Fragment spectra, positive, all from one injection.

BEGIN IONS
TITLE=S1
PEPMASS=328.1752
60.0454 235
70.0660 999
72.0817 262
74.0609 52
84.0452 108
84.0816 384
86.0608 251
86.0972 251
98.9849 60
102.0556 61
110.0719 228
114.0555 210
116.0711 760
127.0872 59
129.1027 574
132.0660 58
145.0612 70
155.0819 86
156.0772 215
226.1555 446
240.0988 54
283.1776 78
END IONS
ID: Small ions: 156.0772 C6H10N3O2+, 132.0660 C5H10NO3+, 127.0872 C6H11N2O+, 116.0711 C5H10NO2+, 114.0555 C5H8NO2+, 110.0719 C5H8N3+, 102.0556 C4H8NO2+, 86.0972 C5H12N+, 86.0608 C4H8NO+, 84.0816 C5H10N+, 84.0452 C4H6NO+, 74.0609 C3H8NO+, 72.0817 C4H10N+, 70.0660 C4H8N+, 60.0454 C2H6NO+. Commonly read as 110.0719 (histidine immonium), 86.0972 (leucine or isoleucine immonium), 84.0816 (lysine or pipecolate immonium), though other structures fit. It comes off at 7.5 min.

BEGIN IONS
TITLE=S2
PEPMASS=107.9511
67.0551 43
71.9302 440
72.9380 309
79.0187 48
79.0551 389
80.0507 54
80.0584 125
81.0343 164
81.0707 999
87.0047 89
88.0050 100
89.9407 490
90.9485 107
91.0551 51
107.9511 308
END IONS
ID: Likely iron adduct ion: FeH4O3+. (p = 0.97). It comes off at 7.6 min.

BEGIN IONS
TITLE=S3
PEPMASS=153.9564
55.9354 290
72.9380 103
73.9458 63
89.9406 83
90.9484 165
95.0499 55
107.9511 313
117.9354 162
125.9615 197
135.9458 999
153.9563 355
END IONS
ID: Likely inorganic or metal-containing ion. (p = 0.80). It comes off at 7.5 min.

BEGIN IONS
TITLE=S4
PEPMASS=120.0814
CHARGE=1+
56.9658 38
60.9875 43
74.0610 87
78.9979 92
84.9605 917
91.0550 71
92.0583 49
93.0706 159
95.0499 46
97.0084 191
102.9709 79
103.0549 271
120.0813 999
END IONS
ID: The ion is C8H10N+. It comes off at 7.6 min.

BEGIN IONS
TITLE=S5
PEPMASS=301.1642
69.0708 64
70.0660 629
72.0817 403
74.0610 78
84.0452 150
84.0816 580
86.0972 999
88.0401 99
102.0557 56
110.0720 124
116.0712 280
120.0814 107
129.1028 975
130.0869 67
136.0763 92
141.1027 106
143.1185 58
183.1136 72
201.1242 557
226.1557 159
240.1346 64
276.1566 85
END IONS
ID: Small ions: 120.0814 C8H10N+, 116.0712 C5H10NO2+, 102.0557 C4H8NO2+, 88.0401 C3H6NO2+, 86.0972 C5H12N+, 84.0816 C5H10N+, 84.0452 C4H6NO+, 74.0610 C3H8NO+, 72.0817 C4H10N+, 70.0660 C4H8N+, 69.0708 C5H9+. Commonly read as 86.0972 (leucine or isoleucine immonium), 84.0816 (lysine or pipecolate immonium), 70.0660 (proline immonium), though other structures fit. It comes off at 7.4 min.

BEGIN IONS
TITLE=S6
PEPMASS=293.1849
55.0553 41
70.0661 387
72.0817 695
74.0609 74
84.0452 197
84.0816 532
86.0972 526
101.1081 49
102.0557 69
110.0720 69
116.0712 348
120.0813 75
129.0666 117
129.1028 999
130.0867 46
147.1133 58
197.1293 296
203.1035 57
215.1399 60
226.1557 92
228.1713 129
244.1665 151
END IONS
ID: Small ions: 147.1133 C6H15N2O2+, 129.0666 C5H9N2O2+, 120.0813 C8H10N+, 116.0712 C5H10NO2+, 102.0557 C4H8NO2+, 86.0972 C5H12N+, 84.0816 C5H10N+, 84.0452 C4H6NO+, 74.0609 C3H8NO+, 72.0817 C4H10N+, 70.0661 C4H8N+. Commonly read as 86.0972 (leucine or isoleucine immonium), 84.0816 (lysine or pipecolate immonium), 84.0452 (glutamate or glutamine fragment), though other structures fit. It comes off at 7.5 min.

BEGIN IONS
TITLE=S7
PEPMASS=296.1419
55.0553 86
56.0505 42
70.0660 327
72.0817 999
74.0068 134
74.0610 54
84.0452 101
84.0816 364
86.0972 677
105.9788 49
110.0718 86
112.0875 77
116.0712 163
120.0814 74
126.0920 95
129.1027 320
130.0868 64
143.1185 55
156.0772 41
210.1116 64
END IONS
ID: Ranked ion formulas (unconfirmed): C16H23ClNO2+, score 0.20. Small ions: 126.0920 C7H12NO+, 120.0814 C8H10N+, 116.0712 C5H10NO2+, 110.0718 C5H8N3+, 86.0972 C5H12N+, 84.0816 C5H10N+, 84.0452 C4H6NO+, 74.0610 C3H8NO+, 72.0817 C4H10N+, 70.0660 C4H8N+, 55.0553 C4H7+. Commonly read as 86.0972 (leucine or isoleucine immonium), 84.0816 (lysine or pipecolate immonium), 70.0660 (proline immonium), though other structures fit. It comes off at 7.4 min.

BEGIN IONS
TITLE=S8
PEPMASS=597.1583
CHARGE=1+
70.0660 43 C4H8N+
97.0291 486 C5H5O2+
136.0621 999 C5H6N5+
250.0941 68
268.1049 145
330.0608 74
348.0714 63
END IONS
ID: [M+H]+ of C20H25N10O10P; a weak lead is Nc1ncnc2c1ncn2C1OC(COP(=O)(O)OC2C(CO)OC(n3cnc4c(N)ncnc43)C2O)C(O)C1O or something close to it. Class: Purine nucleotides. (p = 0.52). It comes off at 7.5 min.
Structure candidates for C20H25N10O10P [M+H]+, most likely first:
  Nc1ncnc2c1ncn2C1OC(COP(=O)(O)OC2C(CO)OC(n3cnc4c(N)ncnc43)C2O)C(O)C1O 0.32
  Nc1ncnc2c1ncn2C1OC(COP(=O)(O)OC2C(O)C(CO)OC2n2cnc3c(N)ncnc32)C(O)C1O 0.10
  Nc1ncnc2c1ncn2C1OC(COP(=O)(O)OCC2OC(n3cnc4c(N)ncnc43)C(O)C2O)C(O)C1O 0.04
  COC1OC(n2cnc3c(N)ncnc32)C(O)C1OP(=O)(O)OCC1OC(n2cnc3c(N)ncnc32)C(O)C1O 0.04
  something else 0.50

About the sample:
Source: Mus musculus
Instrument: Q-Exactive
Study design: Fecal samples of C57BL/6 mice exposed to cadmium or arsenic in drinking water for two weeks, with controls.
This injection: medium: drinking water; material: feces; time: 2 weeks exposure; strain: C57BL/6; method: nanoLC Q-Exactive positive DDA
Data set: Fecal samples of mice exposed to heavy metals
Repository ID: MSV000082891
